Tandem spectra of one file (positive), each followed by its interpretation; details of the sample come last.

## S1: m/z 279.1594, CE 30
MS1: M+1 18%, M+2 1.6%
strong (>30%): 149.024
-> [M+H]+ of C16H22O4; a weak lead is Dibutyl phthalate, CCCCOC(=O)c1ccccc1C(=O)OCCCC or something close to it. Likely class: Benzene and substituted derivatives. Confidence 0.58. Retention 3.6 min.
Structure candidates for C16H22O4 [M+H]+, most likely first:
- Dibutyl phthalate, CCCCOC(=O)c1ccccc1C(=O)OCCCC: 0.44
- Diisobutyl phthalate, CC(C)COC(=O)c1ccccc1C(=O)OCC(C)C: 0.07
- Octyl hydrogen phthalate, CCCCCCCCOC(=O)c1ccccc1C(=O)O: 0.05
- something else: 0.44
Peak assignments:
- 149.024: C8H5O3+

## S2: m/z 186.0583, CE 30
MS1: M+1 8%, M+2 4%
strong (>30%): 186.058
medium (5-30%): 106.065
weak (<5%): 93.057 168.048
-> Tentative composition C8H12NO2S+. The call may need more than this one scan. Confidence 0.71. Retention 3.7 min.
Peak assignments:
- 186.058: C8H12NO2S+ (precursor)
- 168.048: C8H10NOS+ (H2O lost)
- 106.065: C7H8N+ (CH4O2S lost)
- 93.057: C6H7N+•

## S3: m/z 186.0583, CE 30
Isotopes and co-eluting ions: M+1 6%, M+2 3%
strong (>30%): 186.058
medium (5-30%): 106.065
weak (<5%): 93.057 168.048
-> Tentative composition C8H12NO2S+. The call may need more than this one scan. Confidence 0.66. Retention 3.5 min.
Peak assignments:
- 186.058: C8H12NO2S+ (precursor)
- 168.048: C8H10NOS+ (H2O lost)
- 106.065: C7H8N+ (CH4O2S lost)
- 93.057: C6H7N+•

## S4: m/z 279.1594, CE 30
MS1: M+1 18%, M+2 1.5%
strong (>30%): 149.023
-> Ion C16H23O4+, likely [M+H]+ of C16H22O4; structure open. Likely class: Benzene and substituted derivatives. Confidence 0.77. Retention 3.5 min.
Structure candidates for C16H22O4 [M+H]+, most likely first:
- Dibutyl phthalate, CCCCOC(=O)c1ccccc1C(=O)OCCCC: 0.43
- Diisobutyl phthalate, CC(C)COC(=O)c1ccccc1C(=O)OCC(C)C: 0.10
- Octyl hydrogen phthalate, CCCCCCCCOC(=O)c1ccccc1C(=O)O: 0.08
- something else: 0.39
Peak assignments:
- 149.023: C8H5O3+

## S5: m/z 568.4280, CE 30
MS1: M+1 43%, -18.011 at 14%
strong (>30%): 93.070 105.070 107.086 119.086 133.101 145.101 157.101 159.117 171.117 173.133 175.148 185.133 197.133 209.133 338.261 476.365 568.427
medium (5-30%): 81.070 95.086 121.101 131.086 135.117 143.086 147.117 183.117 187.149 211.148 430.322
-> Tentative formulas, best first: C36H59NO2P+ (100% of fragment height). Low-mass fragments fit 173.133 C13H17+, 171.117 C13H15+, 159.117 C12H15+, 157.101 C12H13+, 147.117 C11H15+, 145.101 C11H13+, 143.086 C11H11+, 135.117 C10H15+, 133.101 C10H13+, 131.086 C10H11+, 119.086 C9H11+, 107.086 C8H11+, 105.070 C8H9+, 95.086 C7H11+, 93.070 C7H9+, 81.070 C6H9+. Retention 3.5 min.

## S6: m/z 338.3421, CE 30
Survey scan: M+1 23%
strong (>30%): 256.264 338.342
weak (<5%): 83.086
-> Ion C22H44NO+, likely [M+H]+ of C22H43NO; structure open. Confidence 0.75. Retention 3.5 min.
Structure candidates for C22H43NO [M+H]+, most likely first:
- N-cyclohexylhexadecanamide, CCCCCCCCCCCCCCCC(=O)NC1CCCCC1: 0.11
- something else: 0.89
Peak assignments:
- 338.342: C22H44NO+ (precursor)
- 256.264: C16H34NO+ (C6H10 lost)
- 83.086: C6H11+

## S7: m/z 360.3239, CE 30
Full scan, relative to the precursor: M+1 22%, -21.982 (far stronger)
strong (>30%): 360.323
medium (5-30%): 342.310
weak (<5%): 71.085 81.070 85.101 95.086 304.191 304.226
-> The ion is C22H43NNaO+. This ion alone may not settle the call. Retention 3.7 min.

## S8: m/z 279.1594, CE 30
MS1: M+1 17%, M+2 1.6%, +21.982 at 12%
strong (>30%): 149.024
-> [M+H]+ of C16H22O4; a weak lead is Dibutyl phthalate, CCCCOC(=O)c1ccccc1C(=O)OCCCC or something close to it. Likely class: Benzene and substituted derivatives. Confidence 0.57. Retention 3.6 min.
Structure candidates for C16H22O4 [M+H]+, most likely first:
- Dibutyl phthalate, CCCCOC(=O)c1ccccc1C(=O)OCCCC: 0.44
- Octyl hydrogen phthalate, CCCCCCCCOC(=O)c1ccccc1C(=O)O: 0.05
- Diisobutyl phthalate, CC(C)COC(=O)c1ccccc1C(=O)OCC(C)C: 0.05
- something else: 0.46
Peak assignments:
- 149.024: C8H5O3+

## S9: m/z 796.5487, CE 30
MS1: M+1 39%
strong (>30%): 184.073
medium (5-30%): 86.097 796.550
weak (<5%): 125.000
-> Tentative composition C42H80NNaO9P+. Likely class: Glycerophospholipids. This ion alone may not settle the call. Confidence 0.88. Retention 3.5 min.
Peak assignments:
- 796.550: C42H80NNaO9P+ (precursor)
- 86.097: C5H12N+

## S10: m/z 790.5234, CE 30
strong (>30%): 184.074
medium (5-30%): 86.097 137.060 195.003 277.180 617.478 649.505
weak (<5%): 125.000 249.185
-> Tentative composition C41H77NO11P+. Confidence 0.71. The spectrum may be mixed. Retention 3.6 min.
Peak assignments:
- 649.505: C39H69O7+
- 617.478: C38H65O6+
- 277.180: C17H25O3+
- 249.185: C16H25O2+
- 184.074: C5H15NO4P+
- 137.060: C8H9O2+
- 125.000: C2H6O4P+
- 86.097: C5H12N+

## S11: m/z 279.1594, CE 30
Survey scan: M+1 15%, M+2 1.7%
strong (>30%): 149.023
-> [M+H]+ of C16H22O4; a weak lead is Dibutyl phthalate, CCCCOC(=O)c1ccccc1C(=O)OCCCC or something close to it. Likely class: Benzene and substituted derivatives. Confidence 0.58. Retention 3.5 min.
Structure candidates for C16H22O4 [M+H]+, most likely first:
- Dibutyl phthalate, CCCCOC(=O)c1ccccc1C(=O)OCCCC: 0.44
- Diisobutyl phthalate, CC(C)COC(=O)c1ccccc1C(=O)OCC(C)C: 0.06
- Octyl hydrogen phthalate, CCCCCCCCOC(=O)c1ccccc1C(=O)O: 0.05
- something else: 0.45
Peak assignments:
- 149.023: C8H5O3+

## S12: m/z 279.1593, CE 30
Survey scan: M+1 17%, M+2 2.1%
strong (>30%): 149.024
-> [M+H]+ of C16H22O4; a weak lead is Dibutyl phthalate, CCCCOC(=O)c1ccccc1C(=O)OCCCC or something close to it. Likely class: Benzene and substituted derivatives. Confidence 0.57. Retention 3.6 min.
Structure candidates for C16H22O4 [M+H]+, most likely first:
- Dibutyl phthalate, CCCCOC(=O)c1ccccc1C(=O)OCCCC: 0.44
- Diisobutyl phthalate, CC(C)COC(=O)c1ccccc1C(=O)OCC(C)C: 0.06
- Octyl hydrogen phthalate, CCCCCCCCOC(=O)c1ccccc1C(=O)O: 0.05
- something else: 0.45
Peak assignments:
- 149.024: C8H5O3+

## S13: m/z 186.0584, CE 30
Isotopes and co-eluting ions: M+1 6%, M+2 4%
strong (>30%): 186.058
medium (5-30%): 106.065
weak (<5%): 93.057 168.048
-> Tentative composition C8H12NO2S+. The call may need more than this one scan. Confidence 0.82. Retention 3.6 min.
Peak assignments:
- 186.058: C8H12NO2S+ (precursor)
- 168.048: C8H10NOS+ (H2O lost)
- 106.065: C7H8N+ (CH4O2S lost)
- 93.057: C6H7N+•

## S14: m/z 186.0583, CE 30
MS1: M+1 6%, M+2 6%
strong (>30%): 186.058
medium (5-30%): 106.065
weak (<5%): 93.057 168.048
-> Tentative composition C8H12NO2S+. The call may need more than this one scan. Confidence 0.72. Retention 3.5 min.
Peak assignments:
- 186.058: C8H12NO2S+ (precursor)
- 168.048: C8H10NOS+ (H2O lost)
- 106.065: C7H8N+ (CH4O2S lost)
- 93.057: C6H7N+•

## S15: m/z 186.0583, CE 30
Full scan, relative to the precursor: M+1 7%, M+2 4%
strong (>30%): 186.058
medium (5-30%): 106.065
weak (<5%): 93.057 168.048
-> Tentative composition C8H12NO2S+. The call may need more than this one scan. Confidence 0.73. Retention 3.6 min.
Peak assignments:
- 186.058: C8H12NO2S+ (precursor)
- 168.048: C8H10NOS+ (H2O lost)
- 106.065: C7H8N+ (CH4O2S lost)
- 93.057: C6H7N+•

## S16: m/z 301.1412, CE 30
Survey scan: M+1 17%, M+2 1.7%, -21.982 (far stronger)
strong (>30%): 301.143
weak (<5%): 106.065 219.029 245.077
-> The ion is C16H22NaO4+. This ion alone may not settle the call. Retention 3.5 min.

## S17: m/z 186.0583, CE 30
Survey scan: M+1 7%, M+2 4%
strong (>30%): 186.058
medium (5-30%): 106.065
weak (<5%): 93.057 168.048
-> Tentative composition C8H12NO2S+. The call may need more than this one scan. Confidence 0.73. Retention 3.6 min.
Peak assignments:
- 186.058: C8H12NO2S+ (precursor)
- 168.048: C8H10NOS+ (H2O lost)
- 106.065: C7H8N+ (CH4O2S lost)
- 93.057: C6H7N+•

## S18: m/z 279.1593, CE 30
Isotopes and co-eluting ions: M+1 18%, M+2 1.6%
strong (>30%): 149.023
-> [M+H]+ of C16H22O4; a weak lead is Dibutyl phthalate, CCCCOC(=O)c1ccccc1C(=O)OCCCC or something close to it. Likely class: Benzene and substituted derivatives. Confidence 0.61. Retention 3.7 min.
Structure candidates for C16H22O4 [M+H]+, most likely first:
- Dibutyl phthalate, CCCCOC(=O)c1ccccc1C(=O)OCCCC: 0.44
- Diisobutyl phthalate, CC(C)COC(=O)c1ccccc1C(=O)OCC(C)C: 0.07
- Octyl hydrogen phthalate, CCCCCCCCOC(=O)c1ccccc1C(=O)O: 0.05
- something else: 0.44
Peak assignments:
- 149.023: C8H5O3+

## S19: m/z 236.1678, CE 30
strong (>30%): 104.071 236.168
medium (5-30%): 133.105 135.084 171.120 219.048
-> Tentative formulas, best first: C11H26NO2S+ (76% of fragment height). If C11H26NO2S+: main product ions: 171.120 C10H19S+, 135.084 C6H15OS+, 133.105 C7H17S+, 104.071 C4H10NO2+. Retention 3.6 min.

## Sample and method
Organism: Arabidopsis thaliana
MS platform: Thermo Q Exactive HF hybrid Orbitrap
Sample: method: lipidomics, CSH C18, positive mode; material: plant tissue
Study: Arabidopsis Nit1 knockout metabolomics
